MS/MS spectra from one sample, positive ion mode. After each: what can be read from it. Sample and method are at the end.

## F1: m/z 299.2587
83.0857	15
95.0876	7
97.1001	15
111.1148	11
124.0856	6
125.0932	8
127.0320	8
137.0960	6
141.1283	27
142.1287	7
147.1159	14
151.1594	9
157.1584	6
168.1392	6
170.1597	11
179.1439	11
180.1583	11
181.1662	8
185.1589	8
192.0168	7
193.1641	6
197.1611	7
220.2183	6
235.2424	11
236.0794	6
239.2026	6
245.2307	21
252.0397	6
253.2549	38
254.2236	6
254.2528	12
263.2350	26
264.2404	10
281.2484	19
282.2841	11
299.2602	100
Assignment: Mass differences fit H2O to 281.2484, CH2O2 + H2O to 235.2424. Low-mass fragments fit 141.1283 C9H17O+, 97.1001 C7H13+, 83.0857 C6H11+. Elutes at 5.7 min.

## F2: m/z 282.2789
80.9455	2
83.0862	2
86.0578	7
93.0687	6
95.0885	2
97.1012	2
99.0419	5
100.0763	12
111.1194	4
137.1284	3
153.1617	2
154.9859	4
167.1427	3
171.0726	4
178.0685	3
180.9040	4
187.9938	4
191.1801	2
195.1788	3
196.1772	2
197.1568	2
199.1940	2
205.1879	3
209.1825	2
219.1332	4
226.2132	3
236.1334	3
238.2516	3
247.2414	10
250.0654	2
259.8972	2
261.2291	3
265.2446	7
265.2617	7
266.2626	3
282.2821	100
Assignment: Mass differences fit H2O + NH3 to 247.2414. Low-mass fragments fit 100.0763 C5H10NO+, 97.1012 C7H13+, 83.0862 C6H11+. Elutes at 6.4 min.

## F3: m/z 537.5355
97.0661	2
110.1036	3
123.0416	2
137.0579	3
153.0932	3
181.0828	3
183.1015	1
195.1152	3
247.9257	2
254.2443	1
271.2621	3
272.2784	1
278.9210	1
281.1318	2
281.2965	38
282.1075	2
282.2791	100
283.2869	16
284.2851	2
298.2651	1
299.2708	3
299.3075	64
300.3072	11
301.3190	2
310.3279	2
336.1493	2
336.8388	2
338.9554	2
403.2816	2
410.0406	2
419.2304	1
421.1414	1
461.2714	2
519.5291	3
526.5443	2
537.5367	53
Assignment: [M+H]+ of C34H68N2O2; a weak lead is N-[2-(hexadecanoylamino)ethyl]hexadecanamide, CCCCCCCCCCCCCCCC(=O)NCCNC(=O)CCCCCCCCCCCCCCC or something close to it. Likely class: Fatty Acyls. A better scan would help confirm this. Elutes at 7.5 min.
Structure candidates for C34H68N2O2 [M+H]+, most likely first: N-[2-(hexadecanoylamino)ethyl]hexadecanamide, CCCCCCCCCCCCCCCC(=O)NCCNC(=O)CCCCCCCCCCCCCCC 0.63; none of these 0.37
Annotated peaks: 281.2965 C18H37N2+; 282.2791 C18H36NO+; 537.5367 precursor

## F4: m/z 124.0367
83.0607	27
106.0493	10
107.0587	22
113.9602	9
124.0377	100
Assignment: Tentative composition C4H7NNaO2+. A better scan would help confirm this. Elutes at 7.7 min.

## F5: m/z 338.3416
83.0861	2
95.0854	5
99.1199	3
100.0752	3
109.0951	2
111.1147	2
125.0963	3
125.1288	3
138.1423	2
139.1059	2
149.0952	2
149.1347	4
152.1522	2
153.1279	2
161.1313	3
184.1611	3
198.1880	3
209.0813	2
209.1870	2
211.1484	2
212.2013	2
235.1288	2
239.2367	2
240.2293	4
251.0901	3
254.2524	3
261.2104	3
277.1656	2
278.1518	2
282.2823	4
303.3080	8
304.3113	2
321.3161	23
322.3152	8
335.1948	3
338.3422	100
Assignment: Ion C22H44NO+, likely [M+H]+ of C22H43NO; structure open. Elutes at 7.8 min.

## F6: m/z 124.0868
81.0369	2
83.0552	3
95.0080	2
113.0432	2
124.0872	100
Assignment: Tentative composition C6H10N3+. Elutes at 9.0 min.

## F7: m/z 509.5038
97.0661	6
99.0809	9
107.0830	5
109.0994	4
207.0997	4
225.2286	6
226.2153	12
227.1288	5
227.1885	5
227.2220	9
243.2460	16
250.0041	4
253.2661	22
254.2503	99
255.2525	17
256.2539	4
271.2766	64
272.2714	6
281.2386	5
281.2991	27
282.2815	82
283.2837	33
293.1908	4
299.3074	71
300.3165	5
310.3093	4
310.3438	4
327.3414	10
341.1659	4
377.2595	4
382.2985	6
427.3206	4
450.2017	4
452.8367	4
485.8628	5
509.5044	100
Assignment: Ion formula C32H65N2O2+; adduct and structure open. A better scan would help confirm this. Elutes at 9.3 min.

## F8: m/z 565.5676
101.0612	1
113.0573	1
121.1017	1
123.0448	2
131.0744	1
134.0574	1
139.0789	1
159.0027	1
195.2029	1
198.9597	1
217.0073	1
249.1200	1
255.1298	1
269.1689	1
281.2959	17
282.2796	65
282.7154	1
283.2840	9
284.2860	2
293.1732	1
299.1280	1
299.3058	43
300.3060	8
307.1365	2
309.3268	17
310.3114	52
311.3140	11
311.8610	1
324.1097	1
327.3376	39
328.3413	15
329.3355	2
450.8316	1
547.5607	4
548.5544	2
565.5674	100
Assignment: [M+H]+ of C36H72N2O2; probably N-[2-(hexadecanoylamino)ethyl]octadecanamide, CCCCCCCCCCCCCCCCCC(=O)NCCNC(=O)CCCCCCCCCCCCCCC or a near isomer. Elutes at 9.5 min.
Structure candidates for C36H72N2O2 [M+H]+, most likely first: N-[2-(hexadecanoylamino)ethyl]octadecanamide, CCCCCCCCCCCCCCCCCC(=O)NCCNC(=O)CCCCCCCCCCCCCCC 0.72; none of these 0.28
Annotated peaks: 281.2959 C18H37N2+; 282.2796 C18H36NO+; 299.3058 C18H39N2O+; 309.3268 C20H41N2+; 310.3114 C20H40NO+; 327.3376 C20H43N2O+; 565.5674 precursor

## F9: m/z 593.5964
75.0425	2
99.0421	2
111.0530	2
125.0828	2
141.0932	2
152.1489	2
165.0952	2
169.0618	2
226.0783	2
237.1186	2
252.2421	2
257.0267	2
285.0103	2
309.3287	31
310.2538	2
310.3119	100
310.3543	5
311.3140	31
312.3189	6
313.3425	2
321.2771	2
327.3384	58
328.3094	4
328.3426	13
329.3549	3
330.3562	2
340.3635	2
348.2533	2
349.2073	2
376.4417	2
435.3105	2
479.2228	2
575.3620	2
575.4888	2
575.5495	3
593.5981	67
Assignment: [M+H]+ of C38H76N2O2; a weak lead is CCCCCCCCCCCCCCCCCC(=O)NCCNC(=O)CCCCCCCCCCCCCCCCC or something close to it. Likely class: Fatty Acyls. A better scan would help confirm this. Elutes at 9.8 min.
Structure candidates for C38H76N2O2 [M+H]+, most likely first: CCCCCCCCCCCCCCCCCC(=O)NCCNC(=O)CCCCCCCCCCCCCCCCC 0.61; none of these 0.39
Annotated peaks: 310.3119 C20H40NO+; 327.3384 C20H43N2O+; 593.5981 precursor

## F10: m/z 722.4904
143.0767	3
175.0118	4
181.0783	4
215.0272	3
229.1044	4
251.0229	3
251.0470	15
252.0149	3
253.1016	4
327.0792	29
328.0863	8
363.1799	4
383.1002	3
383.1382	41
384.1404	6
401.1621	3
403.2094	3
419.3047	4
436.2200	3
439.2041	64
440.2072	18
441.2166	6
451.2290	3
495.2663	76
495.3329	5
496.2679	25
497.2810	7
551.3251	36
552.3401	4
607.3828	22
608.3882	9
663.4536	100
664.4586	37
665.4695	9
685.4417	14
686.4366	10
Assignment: Tentative composition C44H69NO5P+. Elutes at 9.9 min.
Annotated peaks: 251.0470 C12H12O4P+; 383.1382 C22H24O4P+; 439.2041 C26H32O4P+; 441.2166 C26H34O4P+; 495.2663 C30H40O4P+; 497.2810 C30H42O4P+; 551.3251 C34H48O4P+; 663.4536 C42H64O4P+ (loss of C2H5NO); 665.4695 C42H66O4P+ (loss of C2H3NO)

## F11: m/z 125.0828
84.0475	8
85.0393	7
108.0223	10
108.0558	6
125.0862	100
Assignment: Tentative composition C5H9N4+. A better scan would help confirm this. Elutes at 10.0 min.

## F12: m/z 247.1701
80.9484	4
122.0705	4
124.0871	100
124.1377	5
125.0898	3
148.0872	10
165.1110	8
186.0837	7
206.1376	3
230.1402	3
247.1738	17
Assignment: Tentative composition C16H23O2+. A better scan would help confirm this. Elutes at 10.0 min.
Annotated peaks: 148.0872 C10H12O+•

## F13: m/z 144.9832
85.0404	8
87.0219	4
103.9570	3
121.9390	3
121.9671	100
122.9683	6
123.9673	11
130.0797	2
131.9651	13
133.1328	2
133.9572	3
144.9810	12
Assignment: Reads as inorganic or metal-containing ion. Elutes at 10.0 min.

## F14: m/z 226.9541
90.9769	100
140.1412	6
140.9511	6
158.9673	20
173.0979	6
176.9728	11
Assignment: Probably not a sample metabolite as such: salt cluster ion, C3H3O6Na4+. Elutes at 10.0 min.
